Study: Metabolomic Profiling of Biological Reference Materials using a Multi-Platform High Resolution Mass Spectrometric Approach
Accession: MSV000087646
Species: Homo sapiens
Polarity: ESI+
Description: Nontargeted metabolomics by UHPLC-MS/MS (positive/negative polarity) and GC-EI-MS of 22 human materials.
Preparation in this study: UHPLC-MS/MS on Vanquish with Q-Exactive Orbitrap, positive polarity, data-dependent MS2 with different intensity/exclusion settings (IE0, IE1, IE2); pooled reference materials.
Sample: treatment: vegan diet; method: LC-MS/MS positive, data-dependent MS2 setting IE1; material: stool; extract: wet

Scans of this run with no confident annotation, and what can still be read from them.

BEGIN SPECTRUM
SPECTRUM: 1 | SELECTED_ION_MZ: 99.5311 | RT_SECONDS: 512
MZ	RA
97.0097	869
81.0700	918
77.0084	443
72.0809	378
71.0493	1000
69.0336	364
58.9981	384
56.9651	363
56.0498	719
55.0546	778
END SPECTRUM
Unknown.

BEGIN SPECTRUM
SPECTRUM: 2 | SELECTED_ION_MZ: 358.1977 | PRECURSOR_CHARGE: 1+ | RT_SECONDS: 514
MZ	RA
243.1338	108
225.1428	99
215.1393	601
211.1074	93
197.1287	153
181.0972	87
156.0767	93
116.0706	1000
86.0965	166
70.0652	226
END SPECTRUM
[M+H]+ of C16H27N3O6; a weak lead is Ile-Glu-Pro, CCC(C)C(N)C(=O)NC(CCC(=O)O)C(=O)N1CCCC1C(=O)O or something close to it. Likely class: Carboxylic acids and derivatives.
Structure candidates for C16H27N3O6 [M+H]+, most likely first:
Glu-Leu-Pro, CC(C)CC(NC(=O)C(N)CCC(=O)O)C(=O)N1CCCC1C(=O)O: 0.09
Ile-Glu-Pro, CCC(C)C(N)C(=O)NC(CCC(=O)O)C(=O)N1CCCC1C(=O)O: 0.05
Leu-Glu-Pro, CC(C)CC(N)C(=O)NC(CCC(=O)O)C(=O)N1CCCC1C(=O)O: 0.04
Glu-Ile-Pro, CCC(C)C(NC(=O)C(N)CCC(=O)O)C(=O)N1CCCC1C(=O)O: 0.03
something else: 0.79
Peak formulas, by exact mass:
70.0652 = C4H8N+
86.0965 = C5H12N+
116.0706 = C5H10NO2+
156.0767 = C6H10N3O2+
181.0972 = C9H13N2O2+
197.1287 = C10H17N2O2+
211.1074 = C10H15N2O3+
215.1393 = C10H19N2O3+
243.1338 = C11H19N2O4+

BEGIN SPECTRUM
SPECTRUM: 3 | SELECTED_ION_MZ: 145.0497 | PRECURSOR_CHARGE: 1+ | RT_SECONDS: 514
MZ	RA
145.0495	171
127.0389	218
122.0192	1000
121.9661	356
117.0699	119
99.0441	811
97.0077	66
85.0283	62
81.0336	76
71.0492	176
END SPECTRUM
The ion is C6H9O4+.

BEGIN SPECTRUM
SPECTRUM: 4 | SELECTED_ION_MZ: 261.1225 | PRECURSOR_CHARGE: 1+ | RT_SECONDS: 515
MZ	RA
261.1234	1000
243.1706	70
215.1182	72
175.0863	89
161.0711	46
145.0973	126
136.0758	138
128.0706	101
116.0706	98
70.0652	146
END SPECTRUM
[M+H]+ of C14H16N2O3; a weak lead is cyclo(tyrosyl-prolyl), O=C1NC(Cc2ccc(O)cc2)C(=O)N2CCCC12 or something close to it.
Structure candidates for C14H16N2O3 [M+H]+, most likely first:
cyclo(tyrosyl-prolyl), O=C1NC(Cc2ccc(O)cc2)C(=O)N2CCCC12: 0.26
something else: 0.74
Peak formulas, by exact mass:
70.0652 = C4H8N+
116.0706 = C5H10NO2+
128.0706 = C6H10NO2+
136.0758 = C8H10NO+
145.0973 = C6H13N2O2+
161.0711 = C9H9N2O+
175.0863 = C10H11N2O+ (C4H6O2 lost)
215.1182 = C13H15N2O+ (CH2O2 lost)
261.1234 = C14H17N2O3+ precursor

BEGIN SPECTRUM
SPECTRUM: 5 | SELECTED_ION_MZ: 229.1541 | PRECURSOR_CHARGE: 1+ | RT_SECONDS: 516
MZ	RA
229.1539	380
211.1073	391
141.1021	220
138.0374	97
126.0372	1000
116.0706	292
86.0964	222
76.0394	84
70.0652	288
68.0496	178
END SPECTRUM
The ion is C11H21N2O3+. This scan alone may not settle the call.

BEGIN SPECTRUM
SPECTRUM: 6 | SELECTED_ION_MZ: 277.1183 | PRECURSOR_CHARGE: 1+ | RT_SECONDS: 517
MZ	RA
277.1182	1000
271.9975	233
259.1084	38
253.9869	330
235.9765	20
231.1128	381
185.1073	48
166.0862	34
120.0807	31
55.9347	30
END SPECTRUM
Ion formula probably C14H17N2O4+.

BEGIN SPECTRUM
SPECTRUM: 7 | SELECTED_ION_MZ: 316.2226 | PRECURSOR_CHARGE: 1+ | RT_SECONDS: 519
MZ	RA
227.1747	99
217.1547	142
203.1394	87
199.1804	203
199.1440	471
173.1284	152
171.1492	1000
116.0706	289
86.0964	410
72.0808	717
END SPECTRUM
[M+H]+ of C15H29N3O4; probably CC(C)C(N)C(=O)NC(C(=O)NC(C(=O)O)C(C)C)C(C)C or a near isomer. Likely class: Polypeptides.
Structure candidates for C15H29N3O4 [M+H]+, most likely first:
CC(C)C(N)C(=O)NC(C(=O)NC(C(=O)O)C(C)C)C(C)C: 0.70
something else: 0.30
Peak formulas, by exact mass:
72.0808 = C4H10N+
86.0964 = C5H12N+
116.0706 = C5H10NO2+
171.1492 = C9H19N2O+
173.1284 = C8H17N2O2+
199.1440 = C10H19N2O2+
199.1804 = C11H23N2O+
203.1394 = C9H19N2O3+
217.1547 = C10H21N2O3+ (C5H9NO lost)
227.1747 = C12H23N2O2+ (C3H7NO2 lost)

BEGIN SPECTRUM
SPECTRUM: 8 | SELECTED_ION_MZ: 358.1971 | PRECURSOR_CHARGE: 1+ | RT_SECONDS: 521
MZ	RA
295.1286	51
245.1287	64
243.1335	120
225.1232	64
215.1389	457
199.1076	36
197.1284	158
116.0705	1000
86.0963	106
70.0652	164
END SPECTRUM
[M+H]+ of C16H27N3O6; a weak lead is Ile-Glu-Pro, CCC(C)C(N)C(=O)NC(CCC(=O)O)C(=O)N1CCCC1C(=O)O or something close to it.
Structure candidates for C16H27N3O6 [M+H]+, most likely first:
Glu-Leu-Pro, CC(C)CC(NC(=O)C(N)CCC(=O)O)C(=O)N1CCCC1C(=O)O: 0.09
Ile-Glu-Pro, CCC(C)C(N)C(=O)NC(CCC(=O)O)C(=O)N1CCCC1C(=O)O: 0.05
Leu-Glu-Pro, CC(C)CC(N)C(=O)NC(CCC(=O)O)C(=O)N1CCCC1C(=O)O: 0.04
Glu-Ile-Pro, CCC(C)C(NC(=O)C(N)CCC(=O)O)C(=O)N1CCCC1C(=O)O: 0.03
something else: 0.79
Peak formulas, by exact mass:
70.0652 = C4H8N+
86.0963 = C5H12N+
116.0705 = C5H10NO2+
197.1284 = C10H17N2O2+
215.1389 = C10H19N2O3+
225.1232 = C11H17N2O3+
243.1335 = C11H19N2O4+
245.1287 = C14H17N2O2+
295.1286 = C14H19N2O5+ (C2H9NO lost)

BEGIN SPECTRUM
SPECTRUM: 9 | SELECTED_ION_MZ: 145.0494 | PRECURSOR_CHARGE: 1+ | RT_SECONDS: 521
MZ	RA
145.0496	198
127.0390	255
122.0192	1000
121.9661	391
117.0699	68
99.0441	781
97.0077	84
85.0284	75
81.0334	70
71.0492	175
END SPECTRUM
The ion is C6H9O4+.

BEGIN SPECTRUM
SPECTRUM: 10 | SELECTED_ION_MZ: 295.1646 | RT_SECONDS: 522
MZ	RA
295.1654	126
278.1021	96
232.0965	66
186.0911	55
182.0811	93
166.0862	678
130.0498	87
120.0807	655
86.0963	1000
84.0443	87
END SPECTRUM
Likely formula C15H22N2O4 ([M+H]+, ion C15H23N2O4+). Likely class: Carboxylic acids and derivatives.
Structure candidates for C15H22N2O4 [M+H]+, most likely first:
H-Leu-Tyr-OH, CC(C)CC(N)C(=O)NC(Cc1ccc(O)cc1)C(=O)O: 0.19
Ile-Tyr, CCC(C)C(N)C(=O)NC(Cc1ccc(O)cc1)C(=O)O: 0.06
something else: 0.75
Peak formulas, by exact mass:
84.0443 = C4H6NO+
86.0963 = C5H12N+
120.0807 = C8H10N+
130.0498 = C5H8NO3+
166.0862 = C9H12NO2+
182.0811 = C9H12NO3+
186.0911 = C12H12NO+
232.0965 = C13H14NO3+ (C2H9NO lost)
295.1654 = C15H23N2O4+ precursor

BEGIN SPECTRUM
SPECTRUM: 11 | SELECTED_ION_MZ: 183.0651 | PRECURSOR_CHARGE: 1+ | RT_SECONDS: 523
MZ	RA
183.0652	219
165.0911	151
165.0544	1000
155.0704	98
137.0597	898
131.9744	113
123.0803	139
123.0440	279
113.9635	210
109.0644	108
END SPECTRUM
Tentatively 3,5-Dihydroxyphenylpropionoic acid, O=C(O)CCc1cc(O)cc(O)c1 (C9H10O4, [M+H]+).
Structure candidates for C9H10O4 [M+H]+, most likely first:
3,5-Dihydroxyphenylpropionoic acid, O=C(O)CCc1cc(O)cc(O)c1: 0.59
something else: 0.41
Peak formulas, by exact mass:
109.0644 = C7H9O+ (C2H2O3 lost)
123.0440 = C7H7O2+ (C2H4O2 lost)
137.0597 = C8H9O2+ (CH2O2 lost)
155.0704 = C8H11O3+ (CO lost)
165.0544 = C9H9O3+ (H2O lost)
183.0652 = C9H11O4+ precursor

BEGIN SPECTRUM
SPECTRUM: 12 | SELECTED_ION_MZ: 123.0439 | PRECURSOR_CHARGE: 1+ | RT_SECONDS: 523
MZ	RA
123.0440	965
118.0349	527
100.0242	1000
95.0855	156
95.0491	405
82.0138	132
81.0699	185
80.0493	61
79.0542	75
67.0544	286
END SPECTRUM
Likely formula C7H6O2 ([M+H]+, ion C7H7O2+).

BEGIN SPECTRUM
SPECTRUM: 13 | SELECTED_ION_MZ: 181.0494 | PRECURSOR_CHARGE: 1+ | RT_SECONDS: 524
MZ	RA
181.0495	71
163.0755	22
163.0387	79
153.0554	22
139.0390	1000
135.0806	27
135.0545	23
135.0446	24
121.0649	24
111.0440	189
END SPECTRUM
Likely formula C9H8O4 ([M+H]+, ion C9H9O4+).
Peak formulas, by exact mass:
111.0440 = C6H7O2+ (C3H2O2 lost)
139.0390 = C7H7O3+ (C2H2O lost)
163.0387 = C9H7O3+ (H2O lost)
181.0495 = C9H9O4+ precursor

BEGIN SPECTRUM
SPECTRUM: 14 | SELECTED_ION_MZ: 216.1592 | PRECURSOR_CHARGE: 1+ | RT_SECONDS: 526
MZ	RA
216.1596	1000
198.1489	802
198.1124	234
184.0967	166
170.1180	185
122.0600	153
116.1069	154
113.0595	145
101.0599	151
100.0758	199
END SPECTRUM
Likely formula C11H21NO3 ([M+H]+, ion C11H22NO3+).
Peak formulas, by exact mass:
100.0758 = C5H10NO+
101.0599 = C5H9O2+
113.0595 = C6H9O2+
116.1069 = C6H14NO+
170.1180 = C9H16NO2+ (C2H6O lost)
198.1489 = C11H20NO2+ (H2O lost)
216.1596 = C11H22NO3+ precursor

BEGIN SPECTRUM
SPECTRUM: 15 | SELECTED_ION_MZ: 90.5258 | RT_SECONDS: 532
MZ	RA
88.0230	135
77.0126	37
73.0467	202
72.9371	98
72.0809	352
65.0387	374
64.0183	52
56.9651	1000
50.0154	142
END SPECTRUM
Not annotated.

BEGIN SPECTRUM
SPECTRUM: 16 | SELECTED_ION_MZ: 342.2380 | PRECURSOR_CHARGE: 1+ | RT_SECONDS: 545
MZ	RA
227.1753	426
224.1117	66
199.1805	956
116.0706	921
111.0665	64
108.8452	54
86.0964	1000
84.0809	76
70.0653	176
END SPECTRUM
[M+H]+ of C17H31N3O4; a weak lead is Ile-Ile-Pro, CCC(C)C(N)C(=O)NC(C(=O)N1CCCC1C(=O)O)C(C)CC or something close to it. Likely class: Carboxylic acids and derivatives.
Structure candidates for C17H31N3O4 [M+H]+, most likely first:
Ile-Ile-Pro, CCC(C)C(N)C(=O)NC(C(=O)N1CCCC1C(=O)O)C(C)CC: 0.25
Ile-Leu-Pro, CCC(C)C(N)C(=O)NC(CC(C)C)C(=O)N1CCCC1C(=O)O: 0.08
Leu-Ile-Pro, CCC(C)C(NC(=O)C(N)CC(C)C)C(=O)N1CCCC1C(=O)O: 0.05
Leu-Leu-Pro, CC(C)CC(N)C(=O)NC(CC(C)C)C(=O)N1CCCC1C(=O)O: 0.05
something else: 0.57
Peak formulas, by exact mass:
70.0653 = C4H8N+
84.0809 = C5H10N+
86.0964 = C5H12N+
116.0706 = C5H10NO2+
199.1805 = C11H23N2O+
227.1753 = C12H23N2O2+

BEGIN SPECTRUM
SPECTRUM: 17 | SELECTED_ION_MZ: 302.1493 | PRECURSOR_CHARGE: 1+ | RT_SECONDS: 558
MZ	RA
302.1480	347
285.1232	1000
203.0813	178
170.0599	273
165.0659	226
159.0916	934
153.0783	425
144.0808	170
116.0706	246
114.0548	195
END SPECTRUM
[M+H]+ of C16H19N3O3; probably trp-pro, NC(Cc1c[nH]c2ccccc12)C(=O)N1CCCC1C(=O)O or a near isomer. Likely class: Carboxylic acids and derivatives.
Structure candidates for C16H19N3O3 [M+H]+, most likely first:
trp-pro, NC(Cc1c[nH]c2ccccc12)C(=O)N1CCCC1C(=O)O: 0.89
something else: 0.11
Peak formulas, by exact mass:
114.0548 = C5H8NO2+
116.0706 = C5H10NO2+
144.0808 = C10H10N+
153.0783 = C8H11NO2+•
159.0916 = C10H11N2+
165.0659 = C8H9N2O2+
170.0599 = C11H8NO+
203.0813 = C11H11N2O2+ (C5H9NO lost)
285.1232 = C16H17N2O3+ (NH3 lost)
302.1480 = C16H20N3O3+ precursor

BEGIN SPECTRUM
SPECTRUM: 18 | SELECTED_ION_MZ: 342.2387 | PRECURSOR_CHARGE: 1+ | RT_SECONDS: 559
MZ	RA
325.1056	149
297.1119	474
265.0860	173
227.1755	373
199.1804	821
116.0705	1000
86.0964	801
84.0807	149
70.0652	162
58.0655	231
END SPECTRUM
[M+H]+ of C17H31N3O4; a weak lead is Leu-Ile-Pro, CCC(C)C(NC(=O)C(N)CC(C)C)C(=O)N1CCCC1C(=O)O or something close to it.
Structure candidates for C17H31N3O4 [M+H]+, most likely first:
Ile-Ile-Pro, CCC(C)C(N)C(=O)NC(C(=O)N1CCCC1C(=O)O)C(C)CC: 0.08
Ile-Leu-Pro, CCC(C)C(N)C(=O)NC(CC(C)C)C(=O)N1CCCC1C(=O)O: 0.05
Leu-Ile-Pro, CCC(C)C(NC(=O)C(N)CC(C)C)C(=O)N1CCCC1C(=O)O: 0.04
something else: 0.83
Peak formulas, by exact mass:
58.0655 = C3H8N+
70.0652 = C4H8N+
84.0807 = C5H10N+
86.0964 = C5H12N+
116.0705 = C5H10NO2+
199.1804 = C11H23N2O+
227.1755 = C12H23N2O2+

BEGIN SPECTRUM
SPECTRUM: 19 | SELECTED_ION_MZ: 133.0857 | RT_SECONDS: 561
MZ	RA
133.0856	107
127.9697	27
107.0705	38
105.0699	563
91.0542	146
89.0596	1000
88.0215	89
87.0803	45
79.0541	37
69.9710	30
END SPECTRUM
The ion is C6H13O3+.
Structure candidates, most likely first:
Triethylene glycol, OCCOCCOCCO as [M+H-H2O]+: 0.30
Paraldehyde, CC1OC(C)OC(C)O1 as [M+H]+: 0.11
9-Crown-3, C1COCCOCCO1 as [M+H]+: 0.07
something else: 0.52
Peak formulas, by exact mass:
87.0803 = C5H11O+ (CH2O2 lost)
89.0596 = C4H9O2+ (C2H4O lost)
133.0856 = C6H13O3+ precursor

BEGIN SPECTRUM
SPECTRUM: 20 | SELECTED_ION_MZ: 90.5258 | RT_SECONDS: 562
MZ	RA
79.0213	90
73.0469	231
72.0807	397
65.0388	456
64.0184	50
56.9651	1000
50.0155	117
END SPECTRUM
Not annotated.

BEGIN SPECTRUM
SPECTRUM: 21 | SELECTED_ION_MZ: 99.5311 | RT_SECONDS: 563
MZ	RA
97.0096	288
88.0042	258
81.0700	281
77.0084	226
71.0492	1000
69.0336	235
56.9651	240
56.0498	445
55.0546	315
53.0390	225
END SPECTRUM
Unassigned.

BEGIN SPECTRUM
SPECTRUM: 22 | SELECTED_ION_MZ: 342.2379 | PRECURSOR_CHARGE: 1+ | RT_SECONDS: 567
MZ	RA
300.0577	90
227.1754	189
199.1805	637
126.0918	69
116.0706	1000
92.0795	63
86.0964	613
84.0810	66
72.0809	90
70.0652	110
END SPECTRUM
[M+H]+ of C17H31N3O4; a weak lead is Ile-Ile-Pro, CCC(C)C(N)C(=O)NC(C(=O)N1CCCC1C(=O)O)C(C)CC or something close to it. Likely class: Carboxylic acids and derivatives.
Structure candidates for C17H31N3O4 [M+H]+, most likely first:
Ile-Ile-Pro, CCC(C)C(N)C(=O)NC(C(=O)N1CCCC1C(=O)O)C(C)CC: 0.25
Ile-Leu-Pro, CCC(C)C(N)C(=O)NC(CC(C)C)C(=O)N1CCCC1C(=O)O: 0.08
Leu-Ile-Pro, CCC(C)C(NC(=O)C(N)CC(C)C)C(=O)N1CCCC1C(=O)O: 0.05
Leu-Leu-Pro, CC(C)CC(N)C(=O)NC(CC(C)C)C(=O)N1CCCC1C(=O)O: 0.05
something else: 0.57
Peak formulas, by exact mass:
70.0652 = C4H8N+
72.0809 = C4H10N+
84.0810 = C5H10N+
86.0964 = C5H12N+
116.0706 = C5H10NO2+
126.0918 = C7H12NO+
199.1805 = C11H23N2O+
227.1754 = C12H23N2O2+

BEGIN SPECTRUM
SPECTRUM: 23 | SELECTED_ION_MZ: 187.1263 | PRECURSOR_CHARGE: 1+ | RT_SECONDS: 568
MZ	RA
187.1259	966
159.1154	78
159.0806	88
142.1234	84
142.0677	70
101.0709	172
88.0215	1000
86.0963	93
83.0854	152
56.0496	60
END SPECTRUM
[M+H]+ of C9H18N2S; a weak lead is 3-cyclohexyl-1,1-dimethylthiourea, CN(C)C(=S)NC1CCCCC1 or something close to it.
Structure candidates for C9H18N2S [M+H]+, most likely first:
3-cyclohexyl-1,1-dimethylthiourea, CN(C)C(=S)NC1CCCCC1: 0.38
something else: 0.62
Peak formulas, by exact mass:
56.0496 = C3H6N+
83.0854 = C6H11+
86.0963 = C5H12N+
88.0215 = C3H6NS+ (C6H13N lost)
142.0677 = C7H12NS+ (C2H7N lost)
187.1259 = C9H19N2S+ precursor

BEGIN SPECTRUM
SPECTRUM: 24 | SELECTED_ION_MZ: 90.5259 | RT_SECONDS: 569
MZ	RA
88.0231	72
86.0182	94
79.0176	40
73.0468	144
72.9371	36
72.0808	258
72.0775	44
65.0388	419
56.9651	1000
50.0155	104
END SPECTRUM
Unassigned.

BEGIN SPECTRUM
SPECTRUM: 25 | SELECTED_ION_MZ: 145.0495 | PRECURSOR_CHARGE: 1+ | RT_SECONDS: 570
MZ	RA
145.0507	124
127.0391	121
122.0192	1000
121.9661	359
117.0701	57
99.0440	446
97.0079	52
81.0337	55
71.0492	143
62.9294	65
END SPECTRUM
The ion is C6H9O4+. May be an in-source fragment. Some main peaks are unassigned, so the spectrum may be mixed.

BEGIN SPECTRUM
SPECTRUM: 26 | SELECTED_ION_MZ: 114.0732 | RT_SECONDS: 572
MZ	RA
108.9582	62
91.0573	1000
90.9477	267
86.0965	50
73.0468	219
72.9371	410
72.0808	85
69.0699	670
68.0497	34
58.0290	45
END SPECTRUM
Unknown.

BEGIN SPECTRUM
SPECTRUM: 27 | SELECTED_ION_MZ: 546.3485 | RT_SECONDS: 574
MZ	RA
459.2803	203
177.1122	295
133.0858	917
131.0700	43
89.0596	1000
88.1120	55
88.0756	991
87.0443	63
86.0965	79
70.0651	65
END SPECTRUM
[M+H]+ of C24H51NO12; a weak lead is NCCOCCOCCOCCOCCOCCOCCOCCOCCOCCOCCOCCO or something close to it.
Structure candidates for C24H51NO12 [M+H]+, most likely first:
NCCOCCOCCOCCOCCOCCOCCOCCOCCOCCOCCOCCO: 0.35
something else: 0.65
Peak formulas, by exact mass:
70.0651 = C4H8N+
86.0965 = C5H12N+
87.0443 = C4H7O2+
88.0756 = C4H10NO+
88.1120 = C5H14N+
89.0596 = C4H9O2+
131.0700 = C6H11O3+
133.0858 = C6H13O3+
177.1122 = C8H17O4+
459.2803 = C20H43O11+ (C4H9NO lost)

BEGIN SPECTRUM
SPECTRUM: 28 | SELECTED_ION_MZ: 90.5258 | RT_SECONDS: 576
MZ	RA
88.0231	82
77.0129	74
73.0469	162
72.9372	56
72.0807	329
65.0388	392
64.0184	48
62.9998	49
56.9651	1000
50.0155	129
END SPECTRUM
Unassigned.

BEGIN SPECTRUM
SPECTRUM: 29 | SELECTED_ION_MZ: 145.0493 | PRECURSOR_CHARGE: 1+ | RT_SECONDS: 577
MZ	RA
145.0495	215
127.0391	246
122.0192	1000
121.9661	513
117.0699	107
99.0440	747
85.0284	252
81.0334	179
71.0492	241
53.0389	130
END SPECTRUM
The ion is C6H9O4+. May be an in-source fragment.
Peak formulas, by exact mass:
53.0389 = C4H5+ (C2H4O4 lost)
71.0492 = C4H7O+ (C2H2O3 lost)
81.0334 = C5H5O+ (CH2O2 + H2O lost)
85.0284 = C4H5O2+ (C2H4O2 lost)
99.0440 = C5H7O2+ (CH2O2 lost)
127.0391 = C6H7O3+ (H2O lost)
145.0495 = C6H9O4+ precursor

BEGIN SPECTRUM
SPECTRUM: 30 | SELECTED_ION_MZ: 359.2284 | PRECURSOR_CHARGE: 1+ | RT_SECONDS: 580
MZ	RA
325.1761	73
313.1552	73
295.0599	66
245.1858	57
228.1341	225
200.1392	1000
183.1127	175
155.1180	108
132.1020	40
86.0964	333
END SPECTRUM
[M+H]+ of C16H30N4O5; a weak lead is Asn-Leu-Ile, CCC(C)C(NC(=O)C(CC(C)C)NC(=O)C(N)CC(N)=O)C(=O)O or something close to it. Likely class: Polypeptides.
Peak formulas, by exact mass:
86.0964 = C5H12N+
155.1180 = C8H15N2O+
183.1127 = C9H15N2O2+
200.1392 = C9H18N3O2+
228.1341 = C10H18N3O3+
245.1858 = C12H25N2O3+

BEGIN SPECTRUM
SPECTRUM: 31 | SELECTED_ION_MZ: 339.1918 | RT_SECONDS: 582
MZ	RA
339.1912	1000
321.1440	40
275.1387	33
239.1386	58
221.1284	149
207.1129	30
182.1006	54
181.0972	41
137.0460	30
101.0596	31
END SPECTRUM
Ion formula probably C17H27N2O5+. The call may need more than this one scan.
Peak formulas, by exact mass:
101.0596 = C5H9O2+
181.0972 = C9H13N2O2+
207.1129 = C11H15N2O2+
221.1284 = C12H17N2O2+
239.1386 = C12H19N2O3+
275.1387 = C15H19N2O3+ (C2H8O2 lost)
339.1912 = C17H27N2O5+ precursor

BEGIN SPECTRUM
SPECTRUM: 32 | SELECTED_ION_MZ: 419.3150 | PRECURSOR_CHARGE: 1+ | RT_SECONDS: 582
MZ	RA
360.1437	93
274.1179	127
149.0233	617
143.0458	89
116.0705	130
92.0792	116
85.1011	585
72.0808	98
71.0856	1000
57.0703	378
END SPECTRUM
Likely formula C26H42O4 ([M+H]+, ion C26H43O4+). Likely class: Benzene and substituted derivatives. This scan alone may not settle the call.
Structure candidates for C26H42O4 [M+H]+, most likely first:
Diisononyl phthalate, CC(C)CCCCCCOC(=O)c1ccccc1C(=O)OCCCCCCC(C)C: 0.30
Bis(3,5,5-trimethylhexyl) phthalate, CC(CCOC(=O)c1ccccc1C(=O)OCCC(C)CC(C)(C)C)CC(C)(C)C: 0.08
Maxacalcitol, C=C1C(=CC=C2CCCC3(C)C2CCC3C(C)OCCC(C)(C)O)CC(O)CC1O: 0.05
bis(2,4-dimethylheptyl) benzene-1,2-dicarboxylate, CCCC(C)CC(C)COC(=O)c1ccccc1C(=O)OCC(C)CC(C)CCC: 0.03
CC(C)CCCCCCCOC(=O)c1ccccc1C(=O)OCCCCCC(C)C: 0.03
something else: 0.51
Peak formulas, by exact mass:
57.0703 = C4H9+
71.0856 = C5H11+
85.1011 = C6H13+
149.0233 = C8H5O3+

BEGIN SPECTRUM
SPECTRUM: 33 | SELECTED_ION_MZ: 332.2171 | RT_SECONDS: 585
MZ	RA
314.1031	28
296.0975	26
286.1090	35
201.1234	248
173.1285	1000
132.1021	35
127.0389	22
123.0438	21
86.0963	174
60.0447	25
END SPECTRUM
[M+H]+ of C15H29N3O5; a weak lead is Ser-Ile-Leu, CCC(C)C(NC(=O)C(N)CO)C(=O)NC(CC(C)C)C(=O)O or something close to it. Likely class: Carboxylic acids and derivatives.
Structure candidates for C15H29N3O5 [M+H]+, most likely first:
Ser-Ile-Ile, CCC(C)C(NC(=O)C(NC(=O)C(N)CO)C(C)CC)C(=O)O: 0.16
Ser-Ile-Leu, CCC(C)C(NC(=O)C(N)CO)C(=O)NC(CC(C)C)C(=O)O: 0.10
Ser-Leu-Leu, CC(C)CC(NC(=O)C(CC(C)C)NC(=O)C(N)CO)C(=O)O: 0.04
Ser-Leu-Ile, CCC(C)C(NC(=O)C(CC(C)C)NC(=O)C(N)CO)C(=O)O: 0.04
something else: 0.66
Peak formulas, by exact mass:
86.0963 = C5H12N+
173.1285 = C8H17N2O2+
201.1234 = C9H17N2O3+

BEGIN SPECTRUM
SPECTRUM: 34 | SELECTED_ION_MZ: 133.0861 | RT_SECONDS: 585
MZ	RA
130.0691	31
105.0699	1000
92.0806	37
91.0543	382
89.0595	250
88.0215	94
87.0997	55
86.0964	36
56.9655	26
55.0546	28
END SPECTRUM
The ion is C6H13O3+. May be an in-source fragment.
